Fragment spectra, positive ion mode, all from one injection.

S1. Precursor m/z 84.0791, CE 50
strong (>30%): 84.0806 [C5H10N+ (precursor)]
medium (5-30%): 56.0494 [C3H6N+ loss of C2H4]
weak (<5%): 55.0541 [C4H7+ loss of CH3N]
Interpretation: Likely formula C5H9N ([M+H]+, ion C5H10N+). Estimated probability 0.87. The spectrum may be mixed. Eluted at 790 s.
Ranked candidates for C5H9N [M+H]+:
- Pentanenitrile, CCCCC#N 0.11
- 2-ethyl-3-methyl-2H-azirine, CCC1N=C1C 0.05
- 2-Methylbutyronitrile, CCC(C)C#N 0.05
- something else 0.79

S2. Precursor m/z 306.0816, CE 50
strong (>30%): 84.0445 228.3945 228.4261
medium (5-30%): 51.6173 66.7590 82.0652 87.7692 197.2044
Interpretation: Composition C11H16NO9+; not identified further. This scan alone may not settle the call. Some main peaks are unassigned, so the spectrum may be mixed. Eluted at 791 s.

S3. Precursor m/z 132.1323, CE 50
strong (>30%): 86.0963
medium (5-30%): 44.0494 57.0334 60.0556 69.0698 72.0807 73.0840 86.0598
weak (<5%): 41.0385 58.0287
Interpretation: Composition C5H15N4+; not identified further. The selected precursor is its M+1 isotope peak. The spectrum may be mixed. Eluted at 791 s.

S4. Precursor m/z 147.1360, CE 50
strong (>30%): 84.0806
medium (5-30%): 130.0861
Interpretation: No formula scored well. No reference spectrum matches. The spectrum may be mixed. Eluted at 799 s.

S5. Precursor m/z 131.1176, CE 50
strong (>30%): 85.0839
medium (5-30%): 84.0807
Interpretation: Likely formula C6H14N2O ([M+H]+, ion C6H15N2O+). Some main peaks are unassigned, so the spectrum may be mixed. The spectrum may be mixed. Eluted at 801 s.

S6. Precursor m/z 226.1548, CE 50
strong (>30%): 58.0651 [C3H8N+] 59.0684 70.0650 [C4H8N+] 84.0809 [C5H10N+] 125.0711 [C6H9N2O+] 168.0690 169.0712 209.1287 [C11H17N2O2+ loss of NH3]
medium (5-30%): 84.0441 [C4H6NO+] 180.0490 205.2076 226.1560 [C11H20N3O2+ (precursor)]
Interpretation: Likely formula C11H19N3O2 ([M+H]+, ion C11H20N3O2+). Estimated probability 0.76. The spectrum may be mixed. Eluted at 802 s.
Ranked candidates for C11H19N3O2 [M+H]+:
- NCCCCC1NC(=O)C2CCCN2C1=O 0.45
- something else 0.55

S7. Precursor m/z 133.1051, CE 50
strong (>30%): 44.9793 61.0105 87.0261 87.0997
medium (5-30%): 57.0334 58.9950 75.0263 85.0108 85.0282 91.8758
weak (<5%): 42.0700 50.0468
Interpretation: Ion formula probably C6H14NO2+. The selected precursor is its M+1 isotope peak. Eluted at 804 s.

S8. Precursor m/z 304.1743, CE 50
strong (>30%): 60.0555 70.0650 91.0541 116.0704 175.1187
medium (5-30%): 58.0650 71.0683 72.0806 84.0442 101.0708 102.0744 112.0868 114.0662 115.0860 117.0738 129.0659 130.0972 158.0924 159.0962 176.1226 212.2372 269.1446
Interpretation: Fragments with one fitting formula: 158.0924 C6H12N3O2+, 130.0972 C5H12N3O+, 129.0659 C5H9N2O2+, 116.0704 C5H10NO2+, 115.0860 C5H11N2O+, 114.0662 C4H8N3O+, 112.0868 C5H10N3+, 101.0708 C4H9N2O+, 91.0541 C7H7+, 84.0442 C4H6NO+, 72.0806 C4H10N+, 70.0650 C4H8N+, 58.0650 C3H8N+. No formula scored well. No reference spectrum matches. The spectrum may be mixed. Eluted at 810 s.

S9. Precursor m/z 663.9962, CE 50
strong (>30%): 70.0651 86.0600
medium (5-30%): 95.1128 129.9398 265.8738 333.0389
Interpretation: Fragments with one fitting formula: 86.0600 C4H8NO+, 70.0651 C4H8N+. No formula scored well. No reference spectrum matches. The spectrum may be mixed. Eluted at 810 s.

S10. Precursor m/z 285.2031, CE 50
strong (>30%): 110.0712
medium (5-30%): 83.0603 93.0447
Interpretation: Formula candidates: C12H25N6O2+ 0.59. Top candidate: [M+H]+ of C12H24N6O2. Assuming C12H25N6O2+: fragments: 110.0712 C5H8N3+, 93.0447 C5H5N2+, 83.0603 C4H7N2+. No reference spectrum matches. The spectrum may be mixed. Eluted at 811 s.

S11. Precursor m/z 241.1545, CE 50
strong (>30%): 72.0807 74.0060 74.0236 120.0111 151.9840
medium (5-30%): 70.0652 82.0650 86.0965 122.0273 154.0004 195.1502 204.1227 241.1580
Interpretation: Ion formula probably C12H21N2O3+. The spectrum may be mixed. Eluted at 811 s.

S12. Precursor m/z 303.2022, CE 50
strong (>30%): 70.0650 [C4H8N+] 84.0806 [C5H10N+] 129.1022 [C6H13N2O+]
medium (5-30%): 60.0555 72.0808 [C4H10N+] 101.0711 [C4H9N2O+] 115.0870 [C5H11N2O+] 116.0706 [C5H10NO2+] 156.1396 158.0923 [C6H12N3O2+] 175.1184 [C6H15N4O2+]
Interpretation: Likely formula C13H26N4O4 ([M+H]+, ion C13H27N4O4+). Estimated probability 0.86. The spectrum may be mixed. Eluted at 822 s.

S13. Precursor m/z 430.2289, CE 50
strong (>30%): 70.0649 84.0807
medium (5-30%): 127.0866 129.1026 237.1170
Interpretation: Fragments with one fitting formula: 127.0866 C6H11N2O+, 84.0807 C5H10N+, 70.0649 C4H8N+. Formula candidates: C18H32N5O7+ 0.37. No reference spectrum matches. Eluted at 823 s.

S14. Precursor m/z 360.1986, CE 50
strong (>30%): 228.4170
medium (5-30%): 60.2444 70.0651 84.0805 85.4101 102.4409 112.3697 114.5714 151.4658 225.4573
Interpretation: Composition C13H26N7O5+; not identified further. This scan alone may not settle the call. Some main peaks are unassigned, so the spectrum may be mixed. Eluted at 823 s.

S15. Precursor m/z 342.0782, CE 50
strong (>30%): 70.0650 [C4H8N+] 74.0601 [C3H8NO+] 110.0715 [C5H8N3+]
medium (5-30%): 72.8992 171.0270 [C5H5N3O4+•]
Interpretation: Likely formula C10H19N3O6S2 ([M+H]+, ion C10H20N3O6S2+). Class: Carboxylic acids and derivatives. This scan alone may not settle the call. Estimated probability 0.90. Eluted at 829 s.
Ranked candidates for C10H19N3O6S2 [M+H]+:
- CC(O)C(N)C(=O)NC(CSSCC(N)C(=O)O)C(=O)O (in silico) 0.18
- something else 0.82

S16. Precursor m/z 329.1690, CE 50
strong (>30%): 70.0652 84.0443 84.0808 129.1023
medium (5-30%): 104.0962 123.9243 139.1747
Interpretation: Fragments with one fitting formula: 129.1023 C6H13N2O+, 84.0808 C5H10N+, 84.0443 C4H6NO+, 70.0652 C4H8N+. No formula scored well. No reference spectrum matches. Eluted at 832 s.

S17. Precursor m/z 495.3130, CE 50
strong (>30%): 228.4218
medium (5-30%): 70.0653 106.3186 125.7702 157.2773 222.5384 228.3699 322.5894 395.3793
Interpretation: Ion formula probably C20H43N6O8+. This ion alone may not settle the call. Some main peaks are unassigned, so the spectrum may be mixed. Eluted at 841 s.

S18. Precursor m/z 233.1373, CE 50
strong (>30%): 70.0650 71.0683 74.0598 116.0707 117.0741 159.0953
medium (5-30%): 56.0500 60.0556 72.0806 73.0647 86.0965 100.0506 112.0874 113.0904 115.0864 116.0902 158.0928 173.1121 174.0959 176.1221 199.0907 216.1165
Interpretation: Fragments with one fitting formula: 115.0864 C5H11N2O+, 100.0506 C3H6N3O+, 86.0965 C5H12N+, 74.0598 C3H8NO+, 73.0647 C4H9O+, 72.0806 C4H10N+, 70.0650 C4H8N+. No formula scored well. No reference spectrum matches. The spectrum may be mixed. Eluted at 844 s.

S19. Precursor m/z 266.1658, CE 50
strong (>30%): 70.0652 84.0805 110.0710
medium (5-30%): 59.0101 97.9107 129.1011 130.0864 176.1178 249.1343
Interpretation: Fragments with one fitting formula: 110.0710 C5H8N3+, 84.0805 C5H10N+, 70.0652 C4H8N+. No formula scored well. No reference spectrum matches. Eluted at 844 s.

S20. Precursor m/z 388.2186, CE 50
strong (>30%): 70.0651 [C4H8N+] 84.0807 [C5H10N+]
medium (5-30%): 64.0790 106.1307 129.1023 [C6H13N2O+] 203.1021 [C8H15N2O4+]
Interpretation: Ion formula probably C16H30N5O6+. Estimated probability 0.53. Eluted at 848 s.

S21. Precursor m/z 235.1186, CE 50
strong (>30%): 70.0650 [C4H8N+ pyrrolinium (proline/pyrrolidine immonium)] 110.0713 [C5H8N3+ histidine immonium] 235.1174 [C11H15N4O2+ (precursor)]
medium (5-30%): 82.0525
Interpretation: Likely Cyclo(his-pro), O=C1C(Cc2cnc[nH]2)N=C(O)C2CCCN12 (C11H14N4O2, [M+H]+). Class: Carboxylic acids and derivatives. Estimated probability 0.85. Eluted at 849 s.
Ranked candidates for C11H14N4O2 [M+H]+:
- Cyclo(his-pro), O=C1C(Cc2cnc[nH]2)N=C(O)C2CCCN12 0.85
- something else 0.15

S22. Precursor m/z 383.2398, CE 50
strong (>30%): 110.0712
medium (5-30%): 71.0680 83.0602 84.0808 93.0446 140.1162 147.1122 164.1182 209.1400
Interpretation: Fragments with one fitting formula: 164.1182 C9H14N3+, 147.1122 C6H15N2O2+, 110.0712 C5H8N3+, 93.0446 C5H5N2+, 84.0808 C5H10N+, 83.0602 C4H7N2+. No formula scored well. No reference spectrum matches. Eluted at 857 s.

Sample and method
Sample origin: Escherichia coli
Acquired on: Thermo Orbitrap Exploris 240
Dose: 4x MIC
Strain: clinical isolate
Time: 2 h
Material: culture supernatant
Sample: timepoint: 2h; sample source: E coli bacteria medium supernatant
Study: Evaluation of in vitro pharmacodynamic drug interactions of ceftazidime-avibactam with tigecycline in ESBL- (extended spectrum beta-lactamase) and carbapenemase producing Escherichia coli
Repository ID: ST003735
